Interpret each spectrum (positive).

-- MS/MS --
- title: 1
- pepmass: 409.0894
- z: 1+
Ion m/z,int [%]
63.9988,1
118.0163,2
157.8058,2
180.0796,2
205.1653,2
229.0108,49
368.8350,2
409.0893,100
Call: Tentative composition C20H18NaO8+. (p = 0.85). Retention time: 3.9 min.
Assigned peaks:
  229.0108 C10H6NaO5+
  409.0893 precursor
Chance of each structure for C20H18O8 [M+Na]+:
  23% Cleomiscosin A, COc1cc(C2Oc3c(OC)cc4ccc(=O)oc4c3OC2CO)ccc1O
  5% Cleomiscosin B, COc1cc(C2Oc3c(c(OC)cc4ccc(=O)oc34)OC2CO)ccc1O
  5% COc1cc(O)cc(C2Oc3c(c(OC)cc4ccc(=O)oc34)OC2CO)c1
  5% COc1cc(C2Oc3c(c(CO)cc4ccc(=O)oc34)OC2CO)ccc1O
  5% COc1cc(C2Oc3c(CO)cc4ccc(=O)oc4c3OC2CO)ccc1O
  57% none of these

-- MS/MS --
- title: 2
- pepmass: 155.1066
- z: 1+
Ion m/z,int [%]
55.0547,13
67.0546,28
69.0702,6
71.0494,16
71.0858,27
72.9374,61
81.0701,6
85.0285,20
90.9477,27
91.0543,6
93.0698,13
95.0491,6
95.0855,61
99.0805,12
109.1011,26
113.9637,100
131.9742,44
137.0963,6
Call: C9H15O2+; most likely C9H14O2 as [M+H]+. No structure assigned. Much of the strong signal is not assigned to this ion. Retention time: 4.0 min.

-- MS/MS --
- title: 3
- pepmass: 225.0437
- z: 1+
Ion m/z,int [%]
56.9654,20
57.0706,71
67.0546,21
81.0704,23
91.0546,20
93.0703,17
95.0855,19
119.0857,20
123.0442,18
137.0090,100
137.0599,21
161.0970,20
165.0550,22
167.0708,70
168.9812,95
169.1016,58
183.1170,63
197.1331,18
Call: Mass differences fit C4H8 to 168.9812. Fragments with one fitting formula: 137.0599 C8H9O2+, 123.0442 C7H7O2+, 93.0703 C7H9+, 91.0546 C7H7+, 67.0546 C5H7+. Retention time: 4.0 min.

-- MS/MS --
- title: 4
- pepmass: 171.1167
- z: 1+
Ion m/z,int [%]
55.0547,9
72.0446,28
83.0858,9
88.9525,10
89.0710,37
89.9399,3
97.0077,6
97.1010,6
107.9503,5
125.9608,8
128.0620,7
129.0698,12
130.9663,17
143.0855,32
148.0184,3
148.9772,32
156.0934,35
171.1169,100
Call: Tentative composition C13H15+. Possibly formed in the source. Retention time: 4.1 min.

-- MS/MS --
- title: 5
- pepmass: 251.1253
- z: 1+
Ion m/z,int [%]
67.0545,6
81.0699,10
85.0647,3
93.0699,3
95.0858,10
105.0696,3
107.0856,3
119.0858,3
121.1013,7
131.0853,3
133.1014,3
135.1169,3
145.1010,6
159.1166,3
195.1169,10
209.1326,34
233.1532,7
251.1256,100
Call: C12H20NaO4+; most likely C12H20O4 as [M+Na]+. No structure assigned. Retention time: 4.1 min.

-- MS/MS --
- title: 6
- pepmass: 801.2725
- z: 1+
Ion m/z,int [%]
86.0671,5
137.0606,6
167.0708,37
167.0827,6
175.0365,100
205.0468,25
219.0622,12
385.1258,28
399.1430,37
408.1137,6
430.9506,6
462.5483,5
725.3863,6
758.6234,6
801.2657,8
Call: [M+Na]+ of C41H46O15; best candidate, uncertain: COc1cc(C(O)C(CO)Oc2ccc(C(O)C(CO)Oc3c(OC)cc(C4Oc5c(OC)cc(C=CC=O)cc5C4CO)cc3OC)cc2OC)ccc1O. (p = 0.63). Retention time: 4.1 min.
Assigned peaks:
  137.0606 C8H9O2+
  167.0708 C9H11O3+
  175.0365 C8H8NaO3+
  205.0468 C9H10NaO4+
  219.0622 C10H12NaO4+
  385.1258 C19H22NaO7+
  399.1430 C22H23O7+
  801.2657 precursor
Chance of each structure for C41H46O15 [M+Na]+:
  63% COc1cc(C(O)C(CO)Oc2ccc(C(O)C(CO)Oc3c(OC)cc(C4Oc5c(OC)cc(C=CC=O)cc5C4CO)cc3OC)cc2OC)ccc1O
  37% none of these

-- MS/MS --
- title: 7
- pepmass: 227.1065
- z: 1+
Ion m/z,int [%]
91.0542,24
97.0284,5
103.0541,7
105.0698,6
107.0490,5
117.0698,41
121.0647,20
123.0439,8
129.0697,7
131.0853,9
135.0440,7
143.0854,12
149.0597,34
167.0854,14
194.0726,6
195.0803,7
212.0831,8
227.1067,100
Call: [M+H]+ of C15H14O2; best candidate, uncertain: Pinosylvin methyl ether, COc1cc(O)cc(C=Cc2ccccc2)c1. Class: Stilbenes. (p = 0.65). Retention time: 4.1 min.
Assigned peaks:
  91.0542 C7H7+
  97.0284 C5H5O2+
  103.0541 C8H7+
  105.0698 C8H9+
  107.0490 C7H7O+
  117.0698 C9H9+
  121.0647 C8H9O+
  123.0439 C7H7O2+
  129.0697 C10H9+ (C5H6O2 lost)
  131.0853 C10H11+ (C5H4O2 lost)
  135.0440 C8H7O2+ (C7H8 lost)
  143.0854 C11H11+ (C4H4O2 lost)
  149.0597 C9H9O2+ (C6H6 lost)
  167.0854 C13H11+ (C2H4O2 lost)
  194.0726 C14H10O+•
  195.0803 C14H11O+ (CH4O lost)
  212.0831 C14H12O2+•
  227.1067 precursor
Chance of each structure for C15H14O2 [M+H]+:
  65% Pinosylvin methyl ether, COc1cc(O)cc(C=Cc2ccccc2)c1
  4% C=C1C(OC)=CC(=O)C1C=Cc1ccccc1
  3% 5-methoxy-2-[(E)-2-phenylethenyl]phenol, COc1ccc(C=Cc2ccccc2)c(O)c1
  28% none of these

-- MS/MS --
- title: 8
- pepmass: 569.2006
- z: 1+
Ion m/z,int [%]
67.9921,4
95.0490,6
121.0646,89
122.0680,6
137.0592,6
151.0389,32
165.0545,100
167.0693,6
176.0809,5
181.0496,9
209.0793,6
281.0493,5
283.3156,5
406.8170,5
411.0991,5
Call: Tentative composition C30H33O11+. (p = 0.82). Retention time: 4.1 min.
Assigned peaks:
  95.0490 C6H7O+
  121.0646 C8H9O+
  137.0592 C8H9O2+
  151.0389 C8H7O3+
  165.0545 C9H9O3+
  167.0693 C9H11O3+
  181.0496 C9H9O4+
  281.0493 C9H13O10+

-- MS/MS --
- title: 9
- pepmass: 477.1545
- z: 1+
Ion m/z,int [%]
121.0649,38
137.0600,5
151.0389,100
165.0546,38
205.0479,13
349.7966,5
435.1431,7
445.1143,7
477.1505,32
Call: Tentative formulas, best first: C27H25O8+ 0.80. Assuming C27H25O8+: fragment formulas: 435.1431 C25H23O7+, 165.0546 C9H9O3+, 151.0389 C8H7O3+, 137.0600 C8H9O2+, 121.0649 C8H9O+. Retention time: 4.2 min.

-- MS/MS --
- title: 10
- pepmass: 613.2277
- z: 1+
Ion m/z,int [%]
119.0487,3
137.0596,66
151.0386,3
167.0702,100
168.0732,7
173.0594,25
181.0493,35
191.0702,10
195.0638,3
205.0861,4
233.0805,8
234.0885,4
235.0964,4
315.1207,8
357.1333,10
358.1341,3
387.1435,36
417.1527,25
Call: C32H37O12+; most likely C32H36O12 as [M+H]+. No structure assigned. Class: Furanoid lignans. (p = 0.79). Retention time: 4.2 min.
Assigned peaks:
  137.0596 C8H9O2+
  167.0702 C9H11O3+
  173.0594 C11H9O2+
  181.0493 C9H9O4+
  191.0702 C11H11O3+
  205.0861 C12H13O3+
  233.0805 C13H13O4+
  357.1333 C20H21O6+
  387.1435 C21H23O7+

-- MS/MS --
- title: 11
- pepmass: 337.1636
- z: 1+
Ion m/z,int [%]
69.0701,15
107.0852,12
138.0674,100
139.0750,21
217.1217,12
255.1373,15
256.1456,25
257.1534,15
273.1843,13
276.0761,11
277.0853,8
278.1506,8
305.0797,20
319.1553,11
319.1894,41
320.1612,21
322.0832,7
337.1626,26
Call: Fragments with one fitting formula: 107.0852 C8H11+, 69.0701 C5H9+. Retention time: 4.2 min.

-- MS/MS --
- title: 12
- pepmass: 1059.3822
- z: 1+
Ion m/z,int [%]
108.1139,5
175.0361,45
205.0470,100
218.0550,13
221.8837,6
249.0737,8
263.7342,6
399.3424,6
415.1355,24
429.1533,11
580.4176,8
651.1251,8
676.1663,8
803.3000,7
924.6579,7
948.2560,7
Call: Tentative composition C53H64NaO21+. (p = 0.58). Retention time: 4.2 min.
Assigned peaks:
  175.0361 C8H8NaO3+
  205.0470 C9H10NaO4+
  218.0550 C10H11NaO4+•
  249.0737 C11H14NaO5+
  415.1355 C20H24NaO8+

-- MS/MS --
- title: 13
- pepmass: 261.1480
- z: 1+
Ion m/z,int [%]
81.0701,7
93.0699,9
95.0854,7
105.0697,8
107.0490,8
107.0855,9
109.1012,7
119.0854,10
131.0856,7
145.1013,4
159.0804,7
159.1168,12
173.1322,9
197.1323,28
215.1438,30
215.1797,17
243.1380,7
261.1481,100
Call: C16H21O3+; most likely C16H20O3 as [M+H]+. No structure assigned. (p = 0.77). Retention time: 4.3 min.
Assigned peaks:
  81.0701 C6H9+
  93.0699 C7H9+
  95.0854 C7H11+
  105.0697 C8H9+
  107.0490 C7H7O+
  107.0855 C8H11+
  109.1012 C8H13+
  119.0854 C9H11+
  131.0856 C10H11+
  145.1013 C11H13+
  159.0804 C11H11O+
  159.1168 C12H15+
  173.1322 C13H17+ (C3H4O3 lost)
  197.1323 C15H17+ (CH2O2 + H2O lost)
  215.1438 C15H19O+ (CH2O2 lost)
  243.1380 C16H19O2+ (H2O lost)
  261.1481 precursor

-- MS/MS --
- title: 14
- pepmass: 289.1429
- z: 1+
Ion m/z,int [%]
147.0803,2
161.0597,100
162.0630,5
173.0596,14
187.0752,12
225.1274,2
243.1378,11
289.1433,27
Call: [M+H]+ of C17H20O4; best candidate, uncertain: CC1(C(=O)O)CCCC2(C)c3ccc(O)cc3C(=O)CC12. Class: Prenol lipids. (p = 0.66). Retention time: 4.4 min.
Assigned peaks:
  161.0597 C10H9O2+
  173.0596 C11H9O2+
  187.0752 C12H11O2+
  243.1378 C16H19O2+ (CH2O2 lost)
  289.1433 precursor
Chance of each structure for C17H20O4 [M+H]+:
  66% CC1(C(=O)O)CCCC2(C)c3ccc(O)cc3C(=O)CC12
  3% CC1(C(=O)O)CCCC2(C)c3cc(O)ccc3C(=O)CC12 (in silico)
  31% none of these

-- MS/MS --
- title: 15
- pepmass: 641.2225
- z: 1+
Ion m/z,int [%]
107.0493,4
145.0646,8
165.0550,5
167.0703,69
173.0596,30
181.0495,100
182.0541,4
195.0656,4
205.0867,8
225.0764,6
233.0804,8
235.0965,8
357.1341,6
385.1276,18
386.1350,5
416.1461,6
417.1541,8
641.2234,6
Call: C33H37O13+; most likely C33H36O13 as [M+H]+. No structure assigned. (p = 0.77). Retention time: 4.4 min.
Assigned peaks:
  107.0493 C7H7O+
  145.0646 C10H9O+
  165.0550 C9H9O3+
  167.0703 C9H11O3+
  173.0596 C11H9O2+
  181.0495 C9H9O4+
  195.0656 C10H11O4+
  205.0867 C12H13O3+
  225.0764 C11H13O5+
  233.0804 C13H13O4+
  235.0965 C13H15O4+
  357.1341 C20H21O6+
  385.1276 C21H21O7+
  417.1541 C22H25O8+
  641.2234 precursor

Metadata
Source given for the study: C57BL/6N
Acquired on: Q Exactive
Preparation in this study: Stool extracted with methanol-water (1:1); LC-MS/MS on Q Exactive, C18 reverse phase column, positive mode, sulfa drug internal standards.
Extract: methanol-water (1:1)
Material: rodent bedding
Time: surgery
Method: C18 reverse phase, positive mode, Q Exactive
Latitude and longitude as deposited: 42.06 N, 87.67 W
Dataset: ONR Primary - Stool
Keywords: sleep, GNPS, ONR, Stool, Metabolomics
MassIVE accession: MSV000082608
